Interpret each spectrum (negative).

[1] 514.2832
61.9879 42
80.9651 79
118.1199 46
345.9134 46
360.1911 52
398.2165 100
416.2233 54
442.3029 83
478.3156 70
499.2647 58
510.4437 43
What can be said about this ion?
Best ion formula, uncertain: C26H44NO7S-. Retention time: 262 s. Collision energy 30.

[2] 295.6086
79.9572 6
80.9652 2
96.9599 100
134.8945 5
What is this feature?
Likely inorganic or metal-containing ion. Retention time: 262 s. Collision energy 30.

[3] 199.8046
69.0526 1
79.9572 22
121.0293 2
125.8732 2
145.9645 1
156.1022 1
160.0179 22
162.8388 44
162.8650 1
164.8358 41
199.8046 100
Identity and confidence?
Likely inorganic or metal-containing ion. Retention time: 262 s. Collision energy 30.

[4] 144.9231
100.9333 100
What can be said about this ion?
Likely inorganic or metal-containing ion. Retention time: 262 s. Collision energy 30.

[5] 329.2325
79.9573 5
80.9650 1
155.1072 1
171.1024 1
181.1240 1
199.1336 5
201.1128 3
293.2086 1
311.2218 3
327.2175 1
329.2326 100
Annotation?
Likely formula C18H34O5 ([M-H]-, ion C18H33O5-). Retention time: 262 s. Collision energy 30.
Structure candidates for C18H34O5 [M-H]-, most likely first: 9-hydroxy-9-(4-hydroxy-5-pentyloxolan-2-yl)nonanoic acid, CCCCCC1OC(C(O)CCCCCCCC(=O)O)CC1O 24%; 8-[3-hydroxy-5-(1-hydroxyhexyl)oxolan-2-yl]octanoic acid, CCCCCC(O)C1CC(O)C(CCCCCCCC(=O)O)O1 5%; something else 71%
Fragment ions: 329.2326: C18H33O5- precursor; 311.2218: C18H31O4- (H2O lost); 201.1128: C10H17O4-; 199.1336: C11H19O3-; 181.1240: C11H17O2-; 171.1024: C9H15O3-; 155.1072: C9H15O2-

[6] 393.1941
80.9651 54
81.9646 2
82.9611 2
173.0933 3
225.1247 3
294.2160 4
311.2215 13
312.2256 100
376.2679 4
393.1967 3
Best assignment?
Composition C18H33O7S-; not identified further. This scan alone may not settle the call. Much of the strong signal is not assigned to this ion. Retention time: 263 s. Collision energy 30.

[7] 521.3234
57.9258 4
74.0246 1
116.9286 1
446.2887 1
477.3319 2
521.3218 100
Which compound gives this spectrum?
Composition C28H45N2O7-; not identified further. This scan alone may not settle the call. Retention time: 263 s. Collision energy 30.

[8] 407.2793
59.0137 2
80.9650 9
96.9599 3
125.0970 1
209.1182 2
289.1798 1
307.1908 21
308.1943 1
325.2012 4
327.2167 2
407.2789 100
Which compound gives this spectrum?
Best ion formula, uncertain: C24H39O5-. Possibly formed in the source. The spectrum may be mixed. Retention time: 263 s. Collision energy 30.
Fragment ions: 407.2789: C24H39O5- precursor; 327.2167: C18H31O5- (C6H8 lost); 325.2012: C18H29O5- (C6H10 lost); 307.1908: C18H27O4-; 209.1182: C12H17O3-; 125.0970: C8H13O-; 59.0137: C2H3O2-

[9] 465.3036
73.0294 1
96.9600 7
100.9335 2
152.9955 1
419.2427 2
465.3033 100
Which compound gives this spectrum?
[M-H]- of C27H46O4S; a weak lead is cholesterol sulfate, CC(C)CCCC(C)C1CCC2C3CC=C4CC(OS(=O)(=O)O)CCC4(C)C3CCC12C or something close to it. Retention time: 264 s. Collision energy 30.
Structure candidates for C27H46O4S [M-H]-, most likely first: cholesterol sulfate, CC(C)CCCC(C)C1CCC2C3CC=C4CC(OS(=O)(=O)O)CCC4(C)C3CCC12C 36%; CC(CCC(C)(C)C)C1CCC2C3CC=C4CC(OS(=O)(=O)O)CCC4(C)C3CCC12C 15%; CC(C)CCCC(C)C1CC2C3CC=C4CC(OS(=O)(=O)O)CCC4(C)C3CCC2(C)C1 11%; CC(C)CCCC(C)C1CCC2C3CC=C4C(OS(=O)(=O)O)CCCC4(C)C3CCC12C 6%; CC(C)CCCC(C)C1CCC2C3CC=C4CCCC(OS(=O)(=O)O)C4(C)C3CCC12C 5%; something else 27%
Fragment ions: 465.3033: C27H45O4S- precursor; 96.9600: HO4S-; 73.0294: C3H5O2-

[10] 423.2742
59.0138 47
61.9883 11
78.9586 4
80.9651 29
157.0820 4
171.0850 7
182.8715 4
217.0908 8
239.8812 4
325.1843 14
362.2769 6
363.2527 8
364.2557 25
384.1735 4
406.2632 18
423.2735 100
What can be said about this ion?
Composition C24H39O6-; not identified further. This scan alone may not settle the call. Retention time: 264 s. Collision energy 30.

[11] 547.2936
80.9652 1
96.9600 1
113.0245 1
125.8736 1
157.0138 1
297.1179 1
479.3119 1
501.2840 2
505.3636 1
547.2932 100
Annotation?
Best ion formula, uncertain: C27H47O9S-. Retention time: 264 s. Collision energy 30.
Fragment ions: 547.2932: C27H47O9S- precursor; 297.1179: C11H21O9-; 157.0138: C6H5O5-; 113.0245: C5H5O3-; 96.9600: HO4S-; 80.9652: HO3S-

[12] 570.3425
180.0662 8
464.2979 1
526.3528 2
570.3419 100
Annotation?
Likely Tyr-CA, CC(CCC(=O)NC(Cc1ccc(O)cc1)C(=O)O)C1CCC2C3C(O)CC4CC(O)CCC4(C)C3CC(O)C12C or a close isomer (C33H49NO7, [M-H]-). Retention time: 264 s. Collision energy 30.
Structure candidates for C33H49NO7 [M-H]-, most likely first: Tyr-CA, CC(CCC(=O)NC(Cc1ccc(O)cc1)C(=O)O)C1CCC2C3C(O)CC4CC(O)CCC4(C)C3CC(O)C12C 10%; Tyr-aMCA, CC(CCC(=O)NC(Cc1ccc(O)cc1)C(=O)O)C1CCC2C3C(O)C(O)C4CC(O)CCC4(C)C3CCC12C (in silico) 5%; CC(CCC(=O)NC(Cc1ccc(O)cc1)C(=O)O)C1C(O)CC2C3C(O)CC4CC(O)CCC4(C)C3CCC21C (in silico) 3%; something else 82%
Fragment ions: 570.3419: C33H48NO7- precursor; 526.3528: C32H48NO5- (CO2 lost); 180.0662: C9H10NO3-

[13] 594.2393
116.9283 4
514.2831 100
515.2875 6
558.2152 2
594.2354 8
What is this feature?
Best ion formula, uncertain: C26H44NO10S2-. Retention time: 264 s. Collision energy 30.
Fragment ions: 594.2354: C26H44NO10S2- precursor; 514.2831: C26H44NO7S- (SO3 lost)

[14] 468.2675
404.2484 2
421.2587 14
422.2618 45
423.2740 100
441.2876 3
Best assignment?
Composition C25H39O8-; not identified further. Class: Steroids and steroid derivatives. The selected precursor is its M+1 isotope peak. Retention time: 264 s. Collision energy 30.

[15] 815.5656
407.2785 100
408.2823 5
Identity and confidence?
Best ion formula, uncertain: C48H79O10-. Retention time: 266 s. Collision energy 30.
Fragment ions: 407.2785: C24H39O5-

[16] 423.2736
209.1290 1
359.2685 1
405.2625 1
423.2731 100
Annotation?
Best ion formula, uncertain: C24H39O6-. This ion alone may not settle the call. Retention time: 266 s. Collision energy 30.

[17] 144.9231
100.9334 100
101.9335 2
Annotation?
Likely inorganic or metal-containing ion. This scan alone may not settle the call. Retention time: 266 s. Collision energy 30.

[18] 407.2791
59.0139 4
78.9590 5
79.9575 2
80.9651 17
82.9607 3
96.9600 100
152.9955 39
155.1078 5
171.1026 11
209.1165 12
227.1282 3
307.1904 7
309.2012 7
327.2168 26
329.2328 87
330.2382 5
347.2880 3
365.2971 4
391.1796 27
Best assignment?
Composition C24H39O5-; not identified further. This scan alone may not settle the call. Much of the strong signal is not assigned to this ion. Retention time: 267 s. Collision energy 30.

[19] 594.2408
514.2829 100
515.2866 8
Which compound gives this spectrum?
Likely formula C26H45NO10S2 ([M-H]-, ion C26H44NO10S2-). Retention time: 267 s. Collision energy 30.
Structure candidates for C26H45NO10S2 [M-H]-, most likely first: CC(CCC(=O)NCCS(=O)(=O)O)C1CCC2C3C(OS(=O)(=O)O)CC4CC(O)CCC4(C)C3CC(O)C12C 12%; CC(CCC(=O)NCCS(=O)(=O)O)C1CCC2C3C(OS(=O)(=O)O)C(O)C4CC(O)CCC4(C)C3CCC12C 10%; 3-Sulfocholyltaurine, CC(CCC(=O)NCCS(=O)(=O)O)C1CCC2C3C(O)CC4CC(OS(=O)(=O)O)CCC4(C)C3CC(O)C12C 10%; something else 68%
Fragment ions: 514.2829: C26H44NO7S- (SO3 lost)

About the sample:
Source: Mus musculus
Mass spectrometer: Thermo Orbitrap Exploris 120
Strain: C57BL/6J
Treatment: sodium fluoride (gavage)
Dose: 12 mg/kg
Time: 8 weeks
Material: ileal contents
Extract: 80% methanol-water
Title: High fluoride exposure disrupts the intestinal microbiota and induces intestinal barrier damage
